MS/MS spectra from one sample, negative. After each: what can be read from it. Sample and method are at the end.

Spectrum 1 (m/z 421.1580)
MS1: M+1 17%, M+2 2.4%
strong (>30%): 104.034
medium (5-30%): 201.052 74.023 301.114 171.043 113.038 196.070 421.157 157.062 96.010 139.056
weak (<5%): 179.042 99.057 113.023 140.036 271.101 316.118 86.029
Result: C15H25N4O10-; most likely C15H26N4O10 as [M-H]-. No structure assigned. RT = 7.0 min

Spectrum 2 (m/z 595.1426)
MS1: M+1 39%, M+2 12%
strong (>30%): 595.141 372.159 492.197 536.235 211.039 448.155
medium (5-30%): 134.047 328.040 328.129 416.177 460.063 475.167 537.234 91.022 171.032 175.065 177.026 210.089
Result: Best ion formula, uncertain: C20H24N10O10P-. A better scan would help confirm this. RT = 6.9 min.
Chance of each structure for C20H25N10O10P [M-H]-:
  Nc1ncnc2c1ncn2C1OC(COP(=O)(O)OC2C(CO)OC(n3cnc4c(N)ncnc43)C2O)C(O)C1O: 0.26
  Nc1ncnc2c1ncn2C1OC(COP(=O)(O)OC2C(O)C(CO)OC2n2cnc3c(N)ncnc32)C(O)C1O: 0.05
  none of these: 0.69

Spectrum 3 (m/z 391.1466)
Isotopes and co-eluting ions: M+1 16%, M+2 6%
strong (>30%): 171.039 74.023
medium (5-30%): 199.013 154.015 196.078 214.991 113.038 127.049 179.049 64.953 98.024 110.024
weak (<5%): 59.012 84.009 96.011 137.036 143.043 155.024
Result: By mass alone: 154.015 C6H4NO4-, 74.023 C2H4NO2-. RT = 6.9 min

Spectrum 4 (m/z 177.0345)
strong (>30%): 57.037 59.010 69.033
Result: Best ion formula, uncertain: C5H9N2O3S-. A better scan would help confirm this. Much of the strong signal is not assigned to this ion. RT = 6.9 min

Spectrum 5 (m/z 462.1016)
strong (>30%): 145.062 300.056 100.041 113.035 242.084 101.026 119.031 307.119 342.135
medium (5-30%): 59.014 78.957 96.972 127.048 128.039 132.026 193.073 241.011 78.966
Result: Best ion formula, uncertain: C14H25NO14P-. Another ion of the same compound would help confirm this. The spectrum may be mixed. RT = 7.0 min

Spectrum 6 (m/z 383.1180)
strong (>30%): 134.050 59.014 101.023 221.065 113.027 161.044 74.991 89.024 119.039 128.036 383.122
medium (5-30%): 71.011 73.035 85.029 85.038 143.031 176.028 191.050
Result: Neutral losses: C6H10O5 to 221.065, C12H20O10 to 59.014. Best ion formula, uncertain: C14H23O12-. A better scan would help confirm this. Much of the strong signal is not assigned to this ion. RT = 7.0 min

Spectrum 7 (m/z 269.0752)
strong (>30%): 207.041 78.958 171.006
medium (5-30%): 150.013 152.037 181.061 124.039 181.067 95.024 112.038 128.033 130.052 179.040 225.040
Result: Ion formula C9H14N2NaO6-; adduct and structure open. Another ion of the same compound would help confirm this. RT = 7.0 min

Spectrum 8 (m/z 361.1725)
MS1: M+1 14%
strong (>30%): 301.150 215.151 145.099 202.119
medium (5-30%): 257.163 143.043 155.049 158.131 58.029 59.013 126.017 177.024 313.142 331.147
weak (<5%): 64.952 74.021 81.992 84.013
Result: Neutral losses: C2H4O2 to 301.150. Best ion formula, uncertain: C14H25N4O7-. RT = 6.9 min

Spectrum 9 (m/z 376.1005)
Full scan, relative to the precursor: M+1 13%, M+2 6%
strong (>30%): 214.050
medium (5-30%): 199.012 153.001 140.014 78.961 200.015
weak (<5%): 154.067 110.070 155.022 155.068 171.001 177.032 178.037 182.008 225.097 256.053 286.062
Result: C11H23NO11P-; most likely C11H24NO11P as [M-H]-. No structure assigned. RT = 6.9 min.
Chance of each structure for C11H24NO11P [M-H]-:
  NCCOP(=O)(O)OCC(CO)OC1OC(CO)C(O)C(O)C1O (in silico): 0.12
  NCCOP(=O)(O)OCC(O)COC1OC(CO)C(O)C(O)C1O (in silico): 0.06
  venerose, NCCOP(=O)(O)OC1C(CO)OC(OCC(O)CO)C(O)C1O: 0.05
  none of these: 0.77

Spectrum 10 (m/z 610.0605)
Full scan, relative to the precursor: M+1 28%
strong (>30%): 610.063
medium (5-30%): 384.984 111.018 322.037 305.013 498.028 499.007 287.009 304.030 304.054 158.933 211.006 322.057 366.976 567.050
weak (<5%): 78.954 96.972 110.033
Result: Neutral losses: HNCO to 567.050. C18H22N5O15P2-; most likely C18H23N5O15P2 as [M-H]-. No structure assigned. RT = 6.9 min.
Chance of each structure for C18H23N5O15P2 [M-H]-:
  Nc1ccn(C2OC3COP(=O)(O)OC4C(COP(=O)(O)OC3C2O)OC(n2ccc(=O)[nH]c2=O)C4O)c(=O)n1: 0.21
  Nc1ccn(C2OC(COP(=O)(O)OC3C(COP(=O)=O)OC(n4ccc(=O)[nH]c4=O)C3O)C(O)C2O)c(=O)n1: 0.09
  none of these: 0.70

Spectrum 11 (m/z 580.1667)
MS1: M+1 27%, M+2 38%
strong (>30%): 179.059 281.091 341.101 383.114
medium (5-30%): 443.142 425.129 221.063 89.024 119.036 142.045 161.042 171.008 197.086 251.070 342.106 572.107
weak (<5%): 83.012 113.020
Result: C20H35ClNO16-; most likely C20H35NO16 as [M+Cl]-. No structure assigned. A better scan would help confirm this. RT = 7.0 min.
Chance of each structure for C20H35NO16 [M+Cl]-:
  alpha-Man-(1->3)-Man-(1->4)-GlcNAc, CC(=O)NC1C(O)OC(CO)C(OC2OC(CO)C(O)C(OC3OC(CO)C(O)C(O)C3O)C2O)C1O: 0.09
  CC(=O)NC1C(O)OC(CO)C(OC2OC(C(O)CO)C(O)C2OC2OC(CO)C(O)C(O)C2O)C1O: 0.04
  CC(=O)NC1C(O)OC(CO)C(OC2OC(CO)C(O)C(O)C2OC2OC(CO)C(O)C(O)C2O)C1O: 0.03
  none of these: 0.84

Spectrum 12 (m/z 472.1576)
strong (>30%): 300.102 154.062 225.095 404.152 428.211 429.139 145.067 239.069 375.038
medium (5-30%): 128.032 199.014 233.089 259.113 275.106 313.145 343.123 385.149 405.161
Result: Unknown. RT = 6.9 min

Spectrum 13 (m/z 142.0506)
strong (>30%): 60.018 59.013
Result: C6H8NO3-; most likely C6H9NO3 as [M-H]-. No structure assigned. Much of the strong signal is not assigned to this ion. RT = 6.9 min

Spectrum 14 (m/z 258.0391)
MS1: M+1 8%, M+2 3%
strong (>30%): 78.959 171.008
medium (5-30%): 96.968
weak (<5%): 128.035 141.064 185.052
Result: Tentatively glycero-3-phosphoserine, NC(COP(=O)(O)OCC(O)CO)C(=O)O (C6H14NO8P, [M-H]-). RT = 7.0 min.
Chance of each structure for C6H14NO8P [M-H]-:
  glycero-3-phosphoserine, NC(COP(=O)(O)OCC(O)CO)C(=O)O: 0.64
  NC(COP(=O)(O)OC(CO)CO)C(=O)O: 0.05
  none of these: 0.31

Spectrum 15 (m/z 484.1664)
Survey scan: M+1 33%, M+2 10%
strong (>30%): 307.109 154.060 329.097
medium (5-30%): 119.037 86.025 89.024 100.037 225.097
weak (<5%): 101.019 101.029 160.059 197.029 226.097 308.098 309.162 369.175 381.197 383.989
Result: By mass alone: 89.024 C3H5O3-, 86.025 C3H4NO2-. RT = 7.0 min

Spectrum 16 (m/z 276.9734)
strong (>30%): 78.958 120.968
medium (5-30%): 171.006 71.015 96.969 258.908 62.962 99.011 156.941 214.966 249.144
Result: Ion formula C6H7NaO9P-; adduct and structure open. Another ion of the same compound would help confirm this. RT = 6.9 min

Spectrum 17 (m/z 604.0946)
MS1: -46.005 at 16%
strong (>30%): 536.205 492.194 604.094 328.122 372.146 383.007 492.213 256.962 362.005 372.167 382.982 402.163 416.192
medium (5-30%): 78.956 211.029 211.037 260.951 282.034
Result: Best ion formula, uncertain: C18H28N3O16P2-. A better scan would help confirm this. RT = 6.9 min

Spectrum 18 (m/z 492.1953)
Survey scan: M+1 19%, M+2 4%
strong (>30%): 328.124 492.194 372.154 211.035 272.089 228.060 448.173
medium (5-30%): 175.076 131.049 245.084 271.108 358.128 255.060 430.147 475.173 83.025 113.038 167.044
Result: Best ion formula, uncertain: C18H30N5O11-. RT = 7.0 min.
Chance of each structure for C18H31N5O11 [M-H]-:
  CC(=O)NC1C(NC(=O)CC(N)C(=O)NC(C(=O)NCC(=O)O)C(C)O)OC(CO)C(O)C1O (in silico): 0.09
  CC(=O)NC1C(NC(=O)CC(NC(=O)C(N)C(C)O)C(=O)NCC(=O)O)OC(CO)C(O)C1O (in silico): 0.03
  none of these: 0.88

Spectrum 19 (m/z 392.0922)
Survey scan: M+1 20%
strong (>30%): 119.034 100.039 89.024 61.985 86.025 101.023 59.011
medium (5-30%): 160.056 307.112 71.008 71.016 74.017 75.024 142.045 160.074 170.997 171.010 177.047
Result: By mass alone: 89.024 C3H5O3-, 86.025 C3H4NO2-. Tentative formulas, best first: C15H17F3N3O4S- (score 0.64, explains 82%). RT = 7.0 min

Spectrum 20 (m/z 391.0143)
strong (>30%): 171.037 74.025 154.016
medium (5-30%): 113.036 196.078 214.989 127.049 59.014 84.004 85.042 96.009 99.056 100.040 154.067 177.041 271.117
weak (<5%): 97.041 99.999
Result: By mass alone: 100.040 C4H6NO2-, 85.042 C3H5N2O-, 74.025 C2H4NO2-, 59.014 C2H3O2-. The spectrum may be mixed. RT = 6.9 min

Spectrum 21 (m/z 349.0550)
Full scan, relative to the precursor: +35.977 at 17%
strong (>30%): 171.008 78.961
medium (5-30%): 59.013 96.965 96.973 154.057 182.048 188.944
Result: Best ion formula, uncertain: C9H18O12P-. A better scan would help confirm this. RT = 6.9 min

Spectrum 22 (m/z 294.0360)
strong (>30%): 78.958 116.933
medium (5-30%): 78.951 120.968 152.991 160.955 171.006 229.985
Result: C7H14NNaO8P-; most likely C7H16NO8P as [M+Na-2H]-. No structure assigned. Another ion of the same compound would help confirm this. RT = 6.9 min

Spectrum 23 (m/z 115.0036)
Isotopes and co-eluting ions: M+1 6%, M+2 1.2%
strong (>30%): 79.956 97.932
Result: Ion formula C4H3O4-; adduct and structure open. Another ion of the same compound would help confirm this. Much of the strong signal is not assigned to this ion. RT = 7.0 min

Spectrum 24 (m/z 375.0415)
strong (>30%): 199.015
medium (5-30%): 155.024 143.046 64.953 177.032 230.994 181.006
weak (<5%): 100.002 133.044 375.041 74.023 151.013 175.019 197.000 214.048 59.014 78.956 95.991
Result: [M+Na-2H]- of C10H18N4O6S2; a weak lead is Cys-Gly disulfide, NC(CSSCC(N)C(=O)NCC(=O)O)C(=O)NCC(=O)O or something close to it. Another ion of the same compound would help confirm this. RT = 6.9 min

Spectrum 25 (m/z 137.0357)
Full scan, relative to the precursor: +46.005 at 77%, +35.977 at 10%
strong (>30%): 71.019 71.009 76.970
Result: Best ion formula, uncertain: C6H5N2O2-. May be an in-source fragment. Much of the strong signal is not assigned to this ion. RT = 6.9 min

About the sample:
Organism: Homo sapiens
MS platform: ABI Sciex 6600 TripleTOF
Study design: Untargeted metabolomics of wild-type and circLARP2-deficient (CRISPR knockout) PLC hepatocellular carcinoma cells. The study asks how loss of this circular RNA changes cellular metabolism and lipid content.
Genotype: circLARP2 knockout
Strain: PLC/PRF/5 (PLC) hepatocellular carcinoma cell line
Material: Cultured cells
Sample: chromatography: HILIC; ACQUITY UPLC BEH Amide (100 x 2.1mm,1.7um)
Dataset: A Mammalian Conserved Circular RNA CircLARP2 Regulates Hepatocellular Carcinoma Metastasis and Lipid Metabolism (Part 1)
